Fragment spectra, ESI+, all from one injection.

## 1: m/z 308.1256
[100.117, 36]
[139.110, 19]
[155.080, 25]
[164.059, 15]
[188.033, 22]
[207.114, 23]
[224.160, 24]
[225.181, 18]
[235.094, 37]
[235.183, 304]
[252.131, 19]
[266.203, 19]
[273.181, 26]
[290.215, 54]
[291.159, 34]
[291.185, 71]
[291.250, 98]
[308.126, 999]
Composition C17H19NNaO3+; not identified further. Another ion of the same compound would help confirm this. RT = 0.7 min

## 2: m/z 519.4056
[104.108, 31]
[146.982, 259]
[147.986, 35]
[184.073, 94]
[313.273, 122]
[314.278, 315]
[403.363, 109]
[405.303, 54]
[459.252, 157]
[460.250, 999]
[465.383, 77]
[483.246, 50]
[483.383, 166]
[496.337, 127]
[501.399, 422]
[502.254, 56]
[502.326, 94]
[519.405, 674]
Best ion formula, uncertain: C32H55O5+. Another ion of the same compound would help confirm this. RT = 1.3 min

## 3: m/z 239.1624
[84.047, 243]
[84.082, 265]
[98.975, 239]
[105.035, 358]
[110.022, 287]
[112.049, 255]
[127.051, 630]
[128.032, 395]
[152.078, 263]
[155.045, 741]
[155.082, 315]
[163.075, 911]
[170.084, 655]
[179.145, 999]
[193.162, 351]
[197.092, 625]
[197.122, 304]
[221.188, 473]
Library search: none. Formula: undetermined. RT = 0.7 min

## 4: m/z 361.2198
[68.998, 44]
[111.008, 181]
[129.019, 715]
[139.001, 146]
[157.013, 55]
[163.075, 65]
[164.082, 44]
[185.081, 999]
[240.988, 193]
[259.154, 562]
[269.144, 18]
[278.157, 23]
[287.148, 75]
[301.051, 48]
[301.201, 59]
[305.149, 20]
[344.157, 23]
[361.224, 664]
[M+H]+ of C18H32O7, probably Tributyl citrate, CCCCOC(=O)CC(O)(CC(=O)OCCCC)C(=O)OCCCC. RT = 1.4 min.
Ranked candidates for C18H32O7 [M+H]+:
- 88% Tributyl citrate, CCCCOC(=O)CC(O)(CC(=O)OCCCC)C(=O)OCCCC
- 12% none of these
Peaks:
- m/z 68.998 C3HO2+
- m/z 111.008 C5H3O3+
- m/z 129.019 C5H5O4+
- m/z 157.013 C6H5O5+
- m/z 163.075 C10H11O2+
- m/z 185.081 C9H13O4+
- m/z 259.154 C13H23O5+
- m/z 287.148 C14H23O6+ (loss of C4H10O)
- m/z 301.201 C16H29O5+ (loss of C2H4O2)
- m/z 361.224 C18H33O7+ (precursor)

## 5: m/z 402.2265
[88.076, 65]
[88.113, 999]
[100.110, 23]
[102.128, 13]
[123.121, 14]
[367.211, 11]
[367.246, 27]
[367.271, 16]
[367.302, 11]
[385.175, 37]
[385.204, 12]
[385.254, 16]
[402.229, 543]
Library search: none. Candidate ion formulas, none certain: C23H32NO5+ 0.46. By mass alone: 88.113 C5H14N+, 88.076 C4H10NO+. RT = 0.6 min

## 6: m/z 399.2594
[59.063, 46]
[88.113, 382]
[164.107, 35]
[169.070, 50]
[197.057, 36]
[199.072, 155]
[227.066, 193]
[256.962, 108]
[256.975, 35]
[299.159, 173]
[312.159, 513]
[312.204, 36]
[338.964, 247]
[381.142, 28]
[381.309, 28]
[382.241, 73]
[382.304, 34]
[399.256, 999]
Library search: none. Formula: undetermined. By mass alone: 164.107 C10H14NO+, 88.113 C5H14N+. RT = 0.8 min

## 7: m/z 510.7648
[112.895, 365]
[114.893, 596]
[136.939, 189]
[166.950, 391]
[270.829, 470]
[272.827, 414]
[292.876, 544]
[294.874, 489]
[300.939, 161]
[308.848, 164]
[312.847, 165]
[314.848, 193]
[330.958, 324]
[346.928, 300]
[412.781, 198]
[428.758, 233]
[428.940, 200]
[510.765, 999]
Reads as inorganic or metal-containing ion. RT = 0.4 min

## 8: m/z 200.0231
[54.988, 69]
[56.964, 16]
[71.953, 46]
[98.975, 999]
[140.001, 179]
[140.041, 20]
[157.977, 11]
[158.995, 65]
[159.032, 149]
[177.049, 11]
Likely calcium adduct ion: CaC6H10NO4+. RT = 0.9 min

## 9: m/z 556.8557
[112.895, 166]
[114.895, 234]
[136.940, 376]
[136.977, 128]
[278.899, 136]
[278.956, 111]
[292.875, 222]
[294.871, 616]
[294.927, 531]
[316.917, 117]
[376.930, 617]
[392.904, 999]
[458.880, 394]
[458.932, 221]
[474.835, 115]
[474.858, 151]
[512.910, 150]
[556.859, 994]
Reads as inorganic or metal-containing ion. RT = 0.4 min

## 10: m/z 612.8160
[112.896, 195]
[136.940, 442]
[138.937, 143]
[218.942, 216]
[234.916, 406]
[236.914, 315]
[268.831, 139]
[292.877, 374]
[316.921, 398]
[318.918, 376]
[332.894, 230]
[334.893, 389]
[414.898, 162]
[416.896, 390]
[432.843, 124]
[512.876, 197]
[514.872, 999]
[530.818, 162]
Reads as inorganic or metal-containing ion. RT = 0.4 min

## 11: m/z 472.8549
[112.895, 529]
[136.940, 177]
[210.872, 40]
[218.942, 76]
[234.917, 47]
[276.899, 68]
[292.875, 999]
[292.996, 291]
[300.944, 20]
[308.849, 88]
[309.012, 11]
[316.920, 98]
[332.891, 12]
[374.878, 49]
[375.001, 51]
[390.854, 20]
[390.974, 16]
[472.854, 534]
Reads as inorganic or metal-containing ion. RT = 0.4 min

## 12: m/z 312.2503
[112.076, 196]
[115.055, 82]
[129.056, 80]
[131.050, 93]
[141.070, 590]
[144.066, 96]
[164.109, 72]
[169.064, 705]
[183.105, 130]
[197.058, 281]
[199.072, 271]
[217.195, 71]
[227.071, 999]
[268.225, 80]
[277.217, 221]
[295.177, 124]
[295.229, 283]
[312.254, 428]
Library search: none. Formula: undetermined. By mass alone: 112.076 C6H10NO+. RT = 0.8 min

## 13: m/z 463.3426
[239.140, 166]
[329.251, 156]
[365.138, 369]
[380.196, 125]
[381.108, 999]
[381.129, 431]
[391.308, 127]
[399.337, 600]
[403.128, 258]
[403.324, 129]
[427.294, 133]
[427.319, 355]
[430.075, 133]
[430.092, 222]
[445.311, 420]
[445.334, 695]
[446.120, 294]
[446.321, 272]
Best ion formula, uncertain: C28H47O5+. A better scan would help confirm this. RT = 0.9 min

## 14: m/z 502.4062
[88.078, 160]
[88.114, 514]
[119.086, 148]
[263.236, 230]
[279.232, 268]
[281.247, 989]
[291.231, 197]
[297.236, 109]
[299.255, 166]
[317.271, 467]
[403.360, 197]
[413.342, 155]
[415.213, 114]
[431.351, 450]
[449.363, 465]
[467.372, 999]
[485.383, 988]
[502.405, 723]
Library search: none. Formula: undetermined. By mass alone: 119.086 C9H11+. RT = 0.9 min

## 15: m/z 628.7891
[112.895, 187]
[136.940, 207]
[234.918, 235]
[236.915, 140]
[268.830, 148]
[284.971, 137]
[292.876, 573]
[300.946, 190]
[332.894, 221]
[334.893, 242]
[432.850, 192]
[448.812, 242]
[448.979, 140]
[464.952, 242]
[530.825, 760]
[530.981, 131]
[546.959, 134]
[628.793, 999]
Reads as inorganic or metal-containing ion. RT = 0.4 min

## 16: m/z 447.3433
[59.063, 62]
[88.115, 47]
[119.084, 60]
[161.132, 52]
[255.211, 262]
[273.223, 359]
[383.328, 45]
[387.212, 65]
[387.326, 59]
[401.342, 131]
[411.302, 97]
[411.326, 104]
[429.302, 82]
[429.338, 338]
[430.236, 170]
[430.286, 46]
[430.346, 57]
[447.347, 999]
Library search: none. Formula: undetermined. Precursor loses CH2O2 + H2O to 383.328. By mass alone: 161.132 C12H17+. RT = 0.8 min

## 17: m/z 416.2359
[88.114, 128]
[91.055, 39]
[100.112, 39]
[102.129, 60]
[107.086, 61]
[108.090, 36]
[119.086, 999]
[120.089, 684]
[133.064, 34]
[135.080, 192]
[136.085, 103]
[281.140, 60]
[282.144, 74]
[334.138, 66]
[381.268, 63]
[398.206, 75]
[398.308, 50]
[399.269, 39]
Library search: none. Formula: undetermined. By mass alone: 119.086 C9H11+, 107.086 C8H11+. RT = 0.8 min

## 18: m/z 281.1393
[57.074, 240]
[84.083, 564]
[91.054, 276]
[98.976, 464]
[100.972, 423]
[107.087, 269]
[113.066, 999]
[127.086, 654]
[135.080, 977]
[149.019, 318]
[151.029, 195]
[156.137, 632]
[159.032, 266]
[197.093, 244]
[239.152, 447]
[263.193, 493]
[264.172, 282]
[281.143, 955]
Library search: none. Formula: undetermined. Precursor loses C6H10O4 to 135.080. By mass alone: 107.087 C8H11+, 91.054 C7H7+. RT = 0.7 min

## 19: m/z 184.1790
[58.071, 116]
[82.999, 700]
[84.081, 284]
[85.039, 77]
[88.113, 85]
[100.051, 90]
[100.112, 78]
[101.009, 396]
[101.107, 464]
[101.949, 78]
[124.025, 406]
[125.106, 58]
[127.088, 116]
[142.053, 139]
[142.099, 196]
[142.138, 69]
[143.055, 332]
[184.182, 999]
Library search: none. Formula: undetermined. By mass alone: 101.107 C5H13N2+, 100.112 C6H14N+, 88.113 C5H14N+. RT = 0.2 min

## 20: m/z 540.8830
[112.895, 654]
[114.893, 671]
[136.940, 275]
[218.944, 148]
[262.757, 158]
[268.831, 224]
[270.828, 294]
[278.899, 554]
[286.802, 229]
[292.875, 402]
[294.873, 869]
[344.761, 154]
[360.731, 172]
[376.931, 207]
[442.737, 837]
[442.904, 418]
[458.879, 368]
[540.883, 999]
Reads as inorganic or metal-containing ion. RT = 0.4 min

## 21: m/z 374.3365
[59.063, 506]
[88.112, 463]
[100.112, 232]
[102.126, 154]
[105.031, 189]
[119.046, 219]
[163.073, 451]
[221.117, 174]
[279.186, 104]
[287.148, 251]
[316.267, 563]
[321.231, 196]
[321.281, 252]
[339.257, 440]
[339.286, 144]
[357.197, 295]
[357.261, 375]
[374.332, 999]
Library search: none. Formula: undetermined. By mass alone: 100.112 C6H14N+, 88.112 C5H14N+. RT = 0.8 min

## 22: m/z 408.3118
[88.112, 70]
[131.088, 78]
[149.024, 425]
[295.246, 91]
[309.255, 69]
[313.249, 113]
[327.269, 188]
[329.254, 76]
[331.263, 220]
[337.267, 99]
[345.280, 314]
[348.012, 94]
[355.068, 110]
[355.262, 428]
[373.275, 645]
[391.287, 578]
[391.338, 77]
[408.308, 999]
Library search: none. Candidate ion formulas, none certain: C24H42NO4+ 0.90. Assuming C24H42NO4+: fragments: 391.287 C24H39O4+, 373.275 C24H37O3+, 355.262 C24H35O2+, 345.280 C23H37O2+, 331.263 C22H35O2+, 327.269 C23H35O+, 149.024 C8H5O3+. Precursor loses NH3 to 391.287, H2O + NH3 to 373.275. RT = 0.8 min

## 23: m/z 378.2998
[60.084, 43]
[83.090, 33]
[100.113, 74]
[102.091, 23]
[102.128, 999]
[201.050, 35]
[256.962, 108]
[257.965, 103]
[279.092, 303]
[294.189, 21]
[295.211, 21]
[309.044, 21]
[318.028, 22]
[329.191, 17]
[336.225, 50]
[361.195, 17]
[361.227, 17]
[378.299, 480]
Best ion formula, uncertain: C23H40NO3+. A better scan would help confirm this. RT = 0.9 min.
Peaks:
- m/z 100.113 C6H14N+
- m/z 102.128 C6H16N+
- m/z 378.299 C23H40NO3+ (precursor)

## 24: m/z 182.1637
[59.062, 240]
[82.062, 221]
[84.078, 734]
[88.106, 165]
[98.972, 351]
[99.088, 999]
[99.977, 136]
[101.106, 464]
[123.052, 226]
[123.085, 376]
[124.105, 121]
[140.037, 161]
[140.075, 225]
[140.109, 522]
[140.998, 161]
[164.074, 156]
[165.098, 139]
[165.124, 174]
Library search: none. Formula: undetermined. RT = 0.1 min

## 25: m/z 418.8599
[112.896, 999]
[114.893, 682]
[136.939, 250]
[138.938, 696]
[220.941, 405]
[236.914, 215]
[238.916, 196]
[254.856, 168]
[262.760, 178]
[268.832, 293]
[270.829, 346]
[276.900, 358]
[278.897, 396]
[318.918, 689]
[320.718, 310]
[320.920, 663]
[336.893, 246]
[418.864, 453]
Reads as inorganic or metal-containing ion. RT = 0.4 min

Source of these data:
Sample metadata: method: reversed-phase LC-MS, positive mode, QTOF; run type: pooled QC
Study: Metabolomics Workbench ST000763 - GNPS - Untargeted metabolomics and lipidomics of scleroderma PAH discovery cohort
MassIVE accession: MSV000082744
